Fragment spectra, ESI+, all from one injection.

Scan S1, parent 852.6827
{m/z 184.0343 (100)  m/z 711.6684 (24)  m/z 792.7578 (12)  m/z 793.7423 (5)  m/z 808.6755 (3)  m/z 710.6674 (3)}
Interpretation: Ion formula probably C50H95NO7P+. A better scan would help confirm this. RT 3451 s.

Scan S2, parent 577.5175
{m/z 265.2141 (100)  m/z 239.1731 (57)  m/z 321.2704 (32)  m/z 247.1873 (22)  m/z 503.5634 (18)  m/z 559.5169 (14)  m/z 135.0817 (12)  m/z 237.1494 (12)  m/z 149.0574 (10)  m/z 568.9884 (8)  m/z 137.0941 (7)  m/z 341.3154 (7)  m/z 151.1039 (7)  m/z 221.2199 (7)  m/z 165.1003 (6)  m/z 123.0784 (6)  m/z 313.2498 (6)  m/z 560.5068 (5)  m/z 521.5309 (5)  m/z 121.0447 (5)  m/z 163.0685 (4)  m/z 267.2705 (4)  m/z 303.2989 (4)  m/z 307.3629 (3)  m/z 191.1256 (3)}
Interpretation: Ion formula C37H69O4+; adduct and structure open. A better scan would help confirm this. RT 3465 s.

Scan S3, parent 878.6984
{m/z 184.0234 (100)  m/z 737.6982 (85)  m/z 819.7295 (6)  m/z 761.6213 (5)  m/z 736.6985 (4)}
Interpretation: Ion formula probably C52H97NO7P+. A better scan would help confirm this. RT 3470 s.

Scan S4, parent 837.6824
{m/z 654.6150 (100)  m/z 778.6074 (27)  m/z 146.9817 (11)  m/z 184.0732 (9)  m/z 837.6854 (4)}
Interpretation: Probably SM 42:1;O2, C47H95N2O6P, as [M+Na]+. RT 3473 s.
Peak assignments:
837.6854: C47H95N2NaO6P+ precursor
778.6074: C44H86NNaO6P+
146.9817: C2H5NaO4P+

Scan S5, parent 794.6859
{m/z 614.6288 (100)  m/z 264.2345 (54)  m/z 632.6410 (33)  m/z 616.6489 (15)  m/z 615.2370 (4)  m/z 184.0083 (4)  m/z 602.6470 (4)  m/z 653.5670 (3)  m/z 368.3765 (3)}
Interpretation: Ion formula C48H92NO7+; adduct and structure open. A better scan would help confirm this. RT 3478 s.

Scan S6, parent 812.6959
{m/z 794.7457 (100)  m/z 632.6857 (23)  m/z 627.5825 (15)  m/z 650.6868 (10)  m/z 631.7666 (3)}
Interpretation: Ion formula C48H94NO8+; adduct and structure open. A better scan would help confirm this. Much of the strong signal is not assigned to this ion. RT 3482 s.

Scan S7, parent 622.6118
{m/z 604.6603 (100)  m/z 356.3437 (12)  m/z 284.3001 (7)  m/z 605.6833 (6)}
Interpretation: Ion formula probably C40H80NO3+. RT 3483 s.

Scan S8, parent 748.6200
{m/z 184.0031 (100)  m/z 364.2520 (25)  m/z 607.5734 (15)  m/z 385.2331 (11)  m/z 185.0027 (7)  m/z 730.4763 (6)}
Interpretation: Ion formula probably C42H87NO7P+. A better scan would help confirm this. RT 3484 s.

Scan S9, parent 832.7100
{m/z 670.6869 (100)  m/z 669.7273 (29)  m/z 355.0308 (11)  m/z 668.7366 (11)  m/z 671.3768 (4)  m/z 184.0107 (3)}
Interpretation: Tentatively the lipid HexCer 42:0;O3 (C48H95NO9, [M+H]+). What was isolated is the M+2 isotope of that ion. RT 3494 s.

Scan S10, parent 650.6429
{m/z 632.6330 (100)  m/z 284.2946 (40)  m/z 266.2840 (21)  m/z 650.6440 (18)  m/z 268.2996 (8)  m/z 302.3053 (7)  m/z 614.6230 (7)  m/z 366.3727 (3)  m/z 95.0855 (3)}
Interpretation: Tentatively the lipid Cer 42:1;O2 (C42H83NO3, [M+H]+). RT 3512 s.
Peak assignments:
650.6440: C42H84NO3+ precursor
632.6330: C42H82NO2+
614.6230: C42H80NO+
302.3053: C18H40NO2+
284.2946: C18H38NO+
268.2996: C18H38N+
266.2840: C18H36N+

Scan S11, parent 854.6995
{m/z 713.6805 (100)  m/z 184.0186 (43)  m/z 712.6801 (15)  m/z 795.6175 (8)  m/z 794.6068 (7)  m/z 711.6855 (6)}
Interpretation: Ion formula probably C50H97NO7P+. A better scan would help confirm this. RT 3514 s.
Peak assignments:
713.6805: C48H89O3+

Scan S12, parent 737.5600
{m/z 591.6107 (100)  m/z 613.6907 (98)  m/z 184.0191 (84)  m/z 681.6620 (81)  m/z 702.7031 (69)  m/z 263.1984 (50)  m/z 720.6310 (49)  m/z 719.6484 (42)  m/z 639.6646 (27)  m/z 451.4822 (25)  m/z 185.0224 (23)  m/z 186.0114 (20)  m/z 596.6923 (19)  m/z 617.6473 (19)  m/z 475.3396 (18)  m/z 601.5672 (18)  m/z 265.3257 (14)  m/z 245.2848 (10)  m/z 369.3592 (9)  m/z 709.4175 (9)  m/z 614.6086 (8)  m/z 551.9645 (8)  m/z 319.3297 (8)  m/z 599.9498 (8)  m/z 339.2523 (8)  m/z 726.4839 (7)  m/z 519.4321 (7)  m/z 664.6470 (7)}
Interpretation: Ion formula probably C42H78N2O6P+. A better scan would help confirm this. Much of the strong signal is not assigned to this ion. RT 3517 s.

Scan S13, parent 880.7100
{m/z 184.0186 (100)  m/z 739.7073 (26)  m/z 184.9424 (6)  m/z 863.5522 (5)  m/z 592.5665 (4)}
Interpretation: Ion formula probably C52H99NO7P+. A better scan would help confirm this. Much of the strong signal is not assigned to this ion. RT 3519 s.

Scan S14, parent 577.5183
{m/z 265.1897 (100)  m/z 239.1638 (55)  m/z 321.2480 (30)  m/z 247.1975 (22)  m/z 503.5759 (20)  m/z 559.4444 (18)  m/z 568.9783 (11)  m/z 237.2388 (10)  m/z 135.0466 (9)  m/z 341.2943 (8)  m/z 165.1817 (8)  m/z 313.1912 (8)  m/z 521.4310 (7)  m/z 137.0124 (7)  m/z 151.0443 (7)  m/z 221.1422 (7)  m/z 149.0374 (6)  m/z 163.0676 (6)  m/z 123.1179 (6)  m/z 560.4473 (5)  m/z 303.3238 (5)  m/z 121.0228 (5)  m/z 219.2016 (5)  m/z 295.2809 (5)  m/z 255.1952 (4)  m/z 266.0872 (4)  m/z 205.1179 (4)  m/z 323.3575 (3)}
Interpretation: Ion formula C37H69O4+; adduct and structure open. A better scan would help confirm this. RT 3529 s.

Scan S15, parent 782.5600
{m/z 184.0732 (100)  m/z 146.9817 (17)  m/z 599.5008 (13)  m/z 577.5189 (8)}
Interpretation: Ion formula probably C42H82NNaO8P+. Likely class: Glycerophospholipids. RT 3529 s.
Peak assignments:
577.5189: C37H69O4+
146.9817: C2H5NaO4P+

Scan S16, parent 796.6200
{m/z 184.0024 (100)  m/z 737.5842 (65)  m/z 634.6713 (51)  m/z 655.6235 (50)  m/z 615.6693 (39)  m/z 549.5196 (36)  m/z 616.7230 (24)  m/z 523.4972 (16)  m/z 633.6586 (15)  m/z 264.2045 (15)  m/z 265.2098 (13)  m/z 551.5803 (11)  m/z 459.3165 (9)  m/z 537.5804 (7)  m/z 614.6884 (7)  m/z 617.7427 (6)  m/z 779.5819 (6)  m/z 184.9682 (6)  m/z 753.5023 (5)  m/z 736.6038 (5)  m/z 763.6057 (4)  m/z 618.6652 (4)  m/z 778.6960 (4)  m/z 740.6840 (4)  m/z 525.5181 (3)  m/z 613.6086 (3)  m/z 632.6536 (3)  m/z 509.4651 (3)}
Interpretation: Tentatively the lipid PC 38:2 (C46H88NO8P, [M+H-H2O]+). RT 3534 s.
Peak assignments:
737.5842: C44H82O6P+

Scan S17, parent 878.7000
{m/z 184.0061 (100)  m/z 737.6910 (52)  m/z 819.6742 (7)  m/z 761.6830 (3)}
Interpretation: Ion formula probably C52H97NO7P+. A better scan would help confirm this. RT 3535 s.
Peak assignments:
737.6910: C47H94O3P+

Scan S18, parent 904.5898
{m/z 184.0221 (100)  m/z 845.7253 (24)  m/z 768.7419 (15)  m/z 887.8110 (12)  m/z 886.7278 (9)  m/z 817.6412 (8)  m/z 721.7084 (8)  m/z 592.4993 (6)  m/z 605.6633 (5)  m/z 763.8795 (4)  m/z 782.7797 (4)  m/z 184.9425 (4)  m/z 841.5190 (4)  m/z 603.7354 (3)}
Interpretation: Tentatively the lipid PI 38:4 (C47H83O13P, [M+NH4]+). RT 3545 s.

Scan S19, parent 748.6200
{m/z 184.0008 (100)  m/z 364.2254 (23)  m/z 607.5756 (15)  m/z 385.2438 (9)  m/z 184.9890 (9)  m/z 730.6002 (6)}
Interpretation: Tentatively the lipid PC O-34:0 (C42H86NO7P, [M+H]+). RT 3548 s.
Peak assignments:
184.0008: C3H7NO6P+

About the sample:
Organism or sample type: Homo sapiens
Instrument: LTQ Orbitrap Velos
Preparation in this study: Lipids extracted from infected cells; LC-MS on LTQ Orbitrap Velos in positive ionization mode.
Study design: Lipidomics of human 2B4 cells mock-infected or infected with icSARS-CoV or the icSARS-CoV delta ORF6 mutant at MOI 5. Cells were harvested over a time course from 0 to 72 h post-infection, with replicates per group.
Run details: time: 60 h post-infection; material: cells; method: lipidomics, positive ionization, LTQ Orbitrap Velos; dose: MOI 5; treatment: icSARS-CoV infection; strain: 2B4
Dataset: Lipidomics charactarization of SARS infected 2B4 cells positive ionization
